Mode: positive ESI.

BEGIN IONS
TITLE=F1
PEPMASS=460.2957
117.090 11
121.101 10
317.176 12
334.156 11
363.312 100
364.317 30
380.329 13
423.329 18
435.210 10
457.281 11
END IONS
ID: [M+NH4]+ of C20H42O8S; a weak lead is CCCCCCCCCCCCOCCOCCOCCOCCOS(=O)(=O)O or something close to it. Likely class: Organic sulfuric acids and derivatives. A better scan would help confirm this. (p = 0.58). RT 371 s.
Chance of each structure for C20H42O8S [M+NH4]+: CCCCCCCCCCCCOCCOCCOCCOCCOS(=O)(=O)O: 0.58 | something else: 0.42

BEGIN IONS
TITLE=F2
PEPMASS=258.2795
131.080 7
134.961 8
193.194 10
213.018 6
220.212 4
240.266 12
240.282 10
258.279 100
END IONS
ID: Ion formula probably C16H36NO+. RT 344 s.

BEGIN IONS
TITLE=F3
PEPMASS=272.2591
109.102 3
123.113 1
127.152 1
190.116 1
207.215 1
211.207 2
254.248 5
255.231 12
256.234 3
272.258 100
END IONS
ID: Mass differences fit NH3 to 255.231, H2O to 254.248. Assigned ions: 255.231 C16H31O2+, 254.248 C16H32NO+. [M+H]+ of C16H33NO2; a weak lead is Myristoyl Ethanolamide, CCCCCCCCCCCCCC(=O)NCCO or something close to it. (p = 0.53). RT 364 s.
Chance of each structure for C16H33NO2 [M+H]+: Myristoyl Ethanolamide, CCCCCCCCCCCCCC(=O)NCCO: 0.38 | N-(3-hydroxypropyl)tridecanamide, CCCCCCCCCCCCC(=O)NCCCO: 0.04 | something else: 0.58

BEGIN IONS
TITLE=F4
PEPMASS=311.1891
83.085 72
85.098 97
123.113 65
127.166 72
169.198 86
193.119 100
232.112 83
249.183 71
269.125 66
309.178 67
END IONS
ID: By mass alone: 83.085 C6H11+. Formula: undetermined. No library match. RT 348 s.

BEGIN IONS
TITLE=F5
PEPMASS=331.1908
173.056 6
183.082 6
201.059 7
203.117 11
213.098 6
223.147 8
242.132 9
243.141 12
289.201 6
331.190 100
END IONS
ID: Ion formula C20H27O4+; adduct and structure open. A better scan would help confirm this. RT 370 s.

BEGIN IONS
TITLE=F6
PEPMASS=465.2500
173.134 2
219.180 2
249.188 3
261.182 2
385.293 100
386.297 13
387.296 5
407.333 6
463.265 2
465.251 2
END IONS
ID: Mass differences fit SO3 to 385.293. [M+Na]+ of C20H42O8S; a weak lead is CCCCCCCCCCCCOCCOCCOCCOCCOS(=O)(=O)O or something close to it. (p = 0.61). RT 371 s.
Chance of each structure for C20H42O8S [M+Na]+: CCCCCCCCCCCCOCCOCCOCCOCCOS(=O)(=O)O: 0.61 | something else: 0.39

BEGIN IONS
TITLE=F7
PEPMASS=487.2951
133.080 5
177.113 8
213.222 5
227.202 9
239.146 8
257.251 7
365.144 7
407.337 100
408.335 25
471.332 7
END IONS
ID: Mass differences fit SO3 to 407.337. Peaks explained: 407.337 C22H47O6+, 227.202 C14H27O2+, 177.113 C8H17O4+. Likely C12-alkyl-5-ethoxy-sulfate, CCCCCCCCCCCCOCCOCCOCCOCCOCCOS(=O)(=O)O or a close isomer (C22H46O9S, [M+H]+). Likely class: Organic sulfuric acids and derivatives. (p = 0.71). RT 375 s.
Chance of each structure for C22H46O9S [M+H]+: C12-alkyl-5-ethoxy-sulfate, CCCCCCCCCCCCOCCOCCOCCOCCOCCOS(=O)(=O)O: 0.71 | something else: 0.29

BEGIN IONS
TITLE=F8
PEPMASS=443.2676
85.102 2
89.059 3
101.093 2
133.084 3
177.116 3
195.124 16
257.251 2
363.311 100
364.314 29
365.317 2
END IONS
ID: Mass differences fit SO3 to 363.311. Likely CCCCCCCCCCCCOCCOCCOCCOCCOS(=O)(=O)O or a close isomer (C20H42O8S, [M+H]+). Likely class: Organic sulfuric acids and derivatives. (p = 0.75). RT 369 s.
Chance of each structure for C20H42O8S [M+H]+: CCCCCCCCCCCCOCCOCCOCCOCCOS(=O)(=O)O: 0.75 | something else: 0.25

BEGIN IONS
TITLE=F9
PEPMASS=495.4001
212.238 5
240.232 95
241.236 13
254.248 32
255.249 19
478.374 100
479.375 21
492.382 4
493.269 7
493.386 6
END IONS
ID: Mass differences fit NH3 to 478.374. Formula: undetermined. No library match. RT 363 s.

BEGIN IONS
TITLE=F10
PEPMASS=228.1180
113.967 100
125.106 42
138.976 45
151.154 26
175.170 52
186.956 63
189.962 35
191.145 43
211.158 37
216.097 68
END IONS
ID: Ion formula probably C9H19NNaO4+. Another ion of the same compound would help confirm this. RT 352 s.

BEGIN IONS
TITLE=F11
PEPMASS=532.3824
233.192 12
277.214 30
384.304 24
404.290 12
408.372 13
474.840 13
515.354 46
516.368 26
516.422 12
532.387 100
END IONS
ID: Mass differences fit NH3 to 515.354. Formula: undetermined. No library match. RT 371 s.

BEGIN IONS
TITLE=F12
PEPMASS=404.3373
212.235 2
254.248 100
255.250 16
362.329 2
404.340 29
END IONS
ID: C22H46NO5+; most likely C22H45NO5 as [M+H]+. No structure assigned. (p = 0.81). RT 365 s.
Chance of each structure for C22H45NO5 [M+H]+: CCCCCCCCCCCCN(CCOCCOCCOCCO)C(C)=O (in silico): 0.16 | something else: 0.84

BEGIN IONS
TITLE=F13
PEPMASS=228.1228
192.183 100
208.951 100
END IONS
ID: Ion formula probably C9H19NNaO4+. Another ion of the same compound would help confirm this. RT 353 s.

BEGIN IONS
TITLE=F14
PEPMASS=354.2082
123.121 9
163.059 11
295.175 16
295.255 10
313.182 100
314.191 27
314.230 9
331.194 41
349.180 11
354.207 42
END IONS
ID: Ion formula probably C20H29NNaO3+. Another ion of the same compound would help confirm this. (p = 0.67). RT 346 s.

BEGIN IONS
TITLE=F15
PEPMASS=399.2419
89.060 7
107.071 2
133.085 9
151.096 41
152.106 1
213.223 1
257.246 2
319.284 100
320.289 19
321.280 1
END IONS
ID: Mass differences fit SO3 to 319.284. [M+H]+ of C18H38O7S; a weak lead is 2-[2-(2-dodecoxyethoxy)ethoxy]ethyl hydrogen sulfate, CCCCCCCCCCCCOCCOCCOCCOS(=O)(=O)O or something close to it. Likely class: Organic sulfuric acids and derivatives. (p = 0.56). RT 365 s.
Chance of each structure for C18H38O7S [M+H]+: 2-[2-(2-dodecoxyethoxy)ethoxy]ethyl hydrogen sulfate, CCCCCCCCCCCCOCCOCCOCCOS(=O)(=O)O: 0.56 | something else: 0.44

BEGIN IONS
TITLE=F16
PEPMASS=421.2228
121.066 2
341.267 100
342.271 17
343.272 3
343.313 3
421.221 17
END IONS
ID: Mass differences fit SO3 to 341.267. Likely 2-[2-(2-dodecoxyethoxy)ethoxy]ethyl hydrogen sulfate, CCCCCCCCCCCCOCCOCCOCCOS(=O)(=O)O or a close isomer (C18H38O7S, [M+Na]+). (p = 0.73). RT 365 s.
Chance of each structure for C18H38O7S [M+Na]+: 2-[2-(2-dodecoxyethoxy)ethoxy]ethyl hydrogen sulfate, CCCCCCCCCCCCOCCOCCOCCOS(=O)(=O)O: 0.73 | something else: 0.27

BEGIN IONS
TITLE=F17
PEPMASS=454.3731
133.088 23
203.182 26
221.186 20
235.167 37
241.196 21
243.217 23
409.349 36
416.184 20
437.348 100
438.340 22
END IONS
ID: Mass differences fit NH3 to 437.348, CH3NO to 409.349. Formula: undetermined. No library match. RT 354 s.

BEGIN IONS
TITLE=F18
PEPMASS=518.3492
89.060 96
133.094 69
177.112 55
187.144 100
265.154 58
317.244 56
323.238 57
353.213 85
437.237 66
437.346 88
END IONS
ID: Ion formula probably C30H48NO6+. Another ion of the same compound would help confirm this. RT 355 s.

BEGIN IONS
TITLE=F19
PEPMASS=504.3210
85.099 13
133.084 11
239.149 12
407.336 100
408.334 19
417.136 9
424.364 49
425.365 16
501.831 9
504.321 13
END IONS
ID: Mass differences fit SO3 to 424.364. [M+NH4]+ of C22H46O9S; a weak lead is C12-alkyl-5-ethoxy-sulfate, CCCCCCCCCCCCOCCOCCOCCOCCOCCOS(=O)(=O)O or something close to it. A better scan would help confirm this. (p = 0.57). RT 375 s.
Chance of each structure for C22H46O9S [M+NH4]+: C12-alkyl-5-ethoxy-sulfate, CCCCCCCCCCCCOCCOCCOCCOCCOCCOS(=O)(=O)O: 0.57 | something else: 0.43

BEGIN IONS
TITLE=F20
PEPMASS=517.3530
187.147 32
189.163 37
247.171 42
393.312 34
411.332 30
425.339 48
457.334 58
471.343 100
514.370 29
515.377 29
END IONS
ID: Mass differences fit CH2O2 to 471.343, C2H4O2 to 457.334. Fragments: 471.343 C30H47O4+, 457.334 C29H45O4+. C31H49O6+; most likely C31H48O6 as [M+H]+. No structure assigned. (p = 0.75). RT 367 s.
Chance of each structure for C31H48O6 [M+H]+: COC(=O)C12CCC(C)(C)CC1C1=CCC3C(C)(CC(=O)O)C(C(C)(C)C(=O)O)CCC3(C)C1(C)CC2: 0.05 | C=C(C)C1CCC2(C(=O)OC)CCC3(C)C(CCC4C(C)(CC(=O)O)C(C(C)(C)C(=O)O)CCC43C)C12: 0.05 | COC(=O)C(C)(C)C1CCC2(C)C(CC=C3C4CC(C)(C)CCC4(C(=O)O)CCC32C)C1(C)CC(=O)O (in silico): 0.05 | phytolaccagenic acid, COC(=O)C1(C)CCC2(C(=O)O)CCC3(C)C(=CCC4C5(C)CCC(O)C(C)(CO)C5CCC43C)C2C1: 0.05 | something else: 0.80

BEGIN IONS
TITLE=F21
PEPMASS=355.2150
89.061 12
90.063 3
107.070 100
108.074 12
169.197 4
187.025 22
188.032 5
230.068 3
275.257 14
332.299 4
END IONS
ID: Mass differences fit SO3 to 275.257. Fragments: 275.257 C16H35O3+, 169.197 C12H25+, 107.070 C4H11O3+, 89.061 C4H9O2+. Likely 2-(2-dodecoxyethoxy)ethyl hydrogen sulfate, CCCCCCCCCCCCOCCOCCOS(=O)(=O)O or a close isomer (C16H34O6S, [M+H]+). Likely class: Organic sulfuric acids and derivatives. (p = 0.73). RT 360 s.
Chance of each structure for C16H34O6S [M+H]+: 2-(2-dodecoxyethoxy)ethyl hydrogen sulfate, CCCCCCCCCCCCOCCOCCOS(=O)(=O)O: 0.73 | something else: 0.27

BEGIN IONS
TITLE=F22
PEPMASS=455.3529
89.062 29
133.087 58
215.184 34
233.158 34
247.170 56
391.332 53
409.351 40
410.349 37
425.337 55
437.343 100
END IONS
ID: Mass differences fit H2O to 437.343, CH2O2 to 409.351. Ion formula C30H47O3+; adduct and structure open. RT 355 s.

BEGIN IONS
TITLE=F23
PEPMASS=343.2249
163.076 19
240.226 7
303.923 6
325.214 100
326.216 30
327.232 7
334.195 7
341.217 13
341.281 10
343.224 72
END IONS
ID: Mass differences fit H2O to 325.214. C20H32NaO3+; most likely C20H32O3 as [M+Na]+. No structure assigned. A better scan would help confirm this. (p = 0.75). RT 372 s.

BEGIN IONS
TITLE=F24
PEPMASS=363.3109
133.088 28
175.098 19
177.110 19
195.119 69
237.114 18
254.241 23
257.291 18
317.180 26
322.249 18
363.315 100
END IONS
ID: Formula: undetermined. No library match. RT 369 s.

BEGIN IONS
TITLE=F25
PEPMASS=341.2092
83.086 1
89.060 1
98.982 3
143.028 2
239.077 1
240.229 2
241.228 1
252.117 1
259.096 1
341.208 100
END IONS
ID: Ion formula probably C20H30NaO3+. A better scan would help confirm this. RT 358 s.

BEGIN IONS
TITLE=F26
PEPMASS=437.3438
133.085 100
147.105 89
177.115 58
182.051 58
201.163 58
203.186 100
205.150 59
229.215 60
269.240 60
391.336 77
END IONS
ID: Mass differences fit CH2O2 to 391.336. Ion formula probably C30H45O2+. A better scan would help confirm this. Much of the strong signal is not assigned to this ion. RT 355 s.

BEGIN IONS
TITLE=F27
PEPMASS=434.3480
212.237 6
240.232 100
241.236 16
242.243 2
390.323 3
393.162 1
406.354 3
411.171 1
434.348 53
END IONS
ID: Fragments: 240.232 C15H30NO+, 212.237 C14H30N+. C23H48NO6+; most likely C23H47NO6 as [M+H]+. No structure assigned. (p = 0.84). RT 360 s.
Chance of each structure for C23H47NO6 [M+H]+: CCCCCCCCCCCCN(C=O)CCOCCOCCOCCOCCO (in silico): 0.23 | something else: 0.77

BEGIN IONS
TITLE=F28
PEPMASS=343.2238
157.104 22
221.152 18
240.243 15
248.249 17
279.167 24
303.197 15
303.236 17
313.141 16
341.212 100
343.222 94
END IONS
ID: Ion formula probably C20H32NaO3+. Another ion of the same compound would help confirm this. RT 346 s.

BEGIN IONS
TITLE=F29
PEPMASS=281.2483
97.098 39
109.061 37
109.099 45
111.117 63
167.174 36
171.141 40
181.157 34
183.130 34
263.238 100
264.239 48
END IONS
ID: Mass differences fit H2O to 263.238. Ion formula probably C18H33O2+. Much of the strong signal is not assigned to this ion. RT 369 s.

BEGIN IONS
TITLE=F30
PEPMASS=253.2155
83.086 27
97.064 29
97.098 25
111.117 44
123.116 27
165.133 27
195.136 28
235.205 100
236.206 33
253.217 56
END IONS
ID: Mass differences fit H2O to 235.205. C16H29O2+; most likely C16H28O2 as [M+H]+. No structure assigned. (p = 0.89). RT 349 s.

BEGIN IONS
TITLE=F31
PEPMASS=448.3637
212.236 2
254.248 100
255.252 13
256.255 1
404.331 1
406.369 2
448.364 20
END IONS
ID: Formula candidates: C24H50NO6+ (82% of fragment height). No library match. RT 365 s.

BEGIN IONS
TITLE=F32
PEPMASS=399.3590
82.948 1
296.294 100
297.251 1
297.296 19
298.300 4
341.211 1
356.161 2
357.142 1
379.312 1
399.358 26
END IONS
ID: Likely pendecamaine, CCCCCCCCCCCCCCCC(=O)NCCC[N+](C)(C)CC(=O)[O-] or a close isomer (C23H46N2O3, [M+H]+). Likely class: Carboxylic acids and derivatives. (p = 0.80). RT 350 s.
Chance of each structure for C23H46N2O3 [M+H]+: pendecamaine, CCCCCCCCCCCCCCCC(=O)NCCC[N+](C)(C)CC(=O)[O-]: 0.80 | something else: 0.20

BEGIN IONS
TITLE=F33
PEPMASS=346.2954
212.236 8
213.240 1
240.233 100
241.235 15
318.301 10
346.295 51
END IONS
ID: Mass differences fit CO to 318.301. Fragment formulas: 318.301 C18H40NO3+, 240.233 C15H30NO+, 212.236 C14H30N+. C19H40NO4+; most likely C19H39NO4 as [M+H]+. No structure assigned. (p = 0.82). RT 360 s.
Chance of each structure for C19H39NO4 [M+H]+: CCCCCCCCCCCCN(C=O)CCOCCOCCO (in silico): 0.15 | something else: 0.85

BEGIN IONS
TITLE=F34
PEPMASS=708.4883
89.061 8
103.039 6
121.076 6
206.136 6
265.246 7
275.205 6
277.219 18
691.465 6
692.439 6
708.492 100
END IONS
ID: Mass differences fit NH3 to 691.465. Ion formula probably C36H70NO12+. This spectrum alone may not be enough to confirm it. (p = 0.57). RT 370 s.

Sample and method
Organism: Homo sapiens
MS platform: maXis
Preparation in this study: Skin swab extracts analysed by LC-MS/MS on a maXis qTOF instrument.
Material: skin swab extract
Project: skin swabs
Tags: skin swabs, lesions
Repository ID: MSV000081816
